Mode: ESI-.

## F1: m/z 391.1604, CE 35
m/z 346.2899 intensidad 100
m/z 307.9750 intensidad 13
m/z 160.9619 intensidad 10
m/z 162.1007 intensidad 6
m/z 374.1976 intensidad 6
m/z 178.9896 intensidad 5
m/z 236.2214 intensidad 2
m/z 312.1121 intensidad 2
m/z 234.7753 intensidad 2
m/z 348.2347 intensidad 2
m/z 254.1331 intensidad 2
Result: Ion formula probably C17H27O10-. This scan alone may not settle the call. Some main peaks are unassigned, so the spectrum may be mixed. tR 31.7 min.

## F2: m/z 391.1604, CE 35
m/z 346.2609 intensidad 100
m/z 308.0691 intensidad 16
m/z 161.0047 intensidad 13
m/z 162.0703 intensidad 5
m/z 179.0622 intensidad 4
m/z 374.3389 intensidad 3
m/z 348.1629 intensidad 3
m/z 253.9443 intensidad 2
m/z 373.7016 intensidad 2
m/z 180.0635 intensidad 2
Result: Ion formula probably C17H27O10-. This scan alone may not settle the call. Some main peaks are unassigned, so the spectrum may be mixed. tR 31.7 min.

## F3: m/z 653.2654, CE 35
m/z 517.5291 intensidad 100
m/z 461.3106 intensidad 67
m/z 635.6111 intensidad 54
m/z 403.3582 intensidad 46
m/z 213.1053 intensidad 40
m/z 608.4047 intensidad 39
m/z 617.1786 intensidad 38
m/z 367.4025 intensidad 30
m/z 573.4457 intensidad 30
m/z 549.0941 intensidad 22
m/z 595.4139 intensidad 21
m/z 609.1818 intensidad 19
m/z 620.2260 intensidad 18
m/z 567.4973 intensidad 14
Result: Ion formula probably C28H45O17-. Some main peaks are unassigned, so the spectrum may be mixed. tR 31.7 min.

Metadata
Listed for the study as a whole: Petroselinum crispum, blank sample
Acquired on: LTQ-FT (Thermo Fisher Scientific)
Sample metadata: cultivar: Paramount; treatment: cultivation shelf grown; tissue: shoot; organism: Petroselinum crispum
Data set: LC-MS analysis of parsley
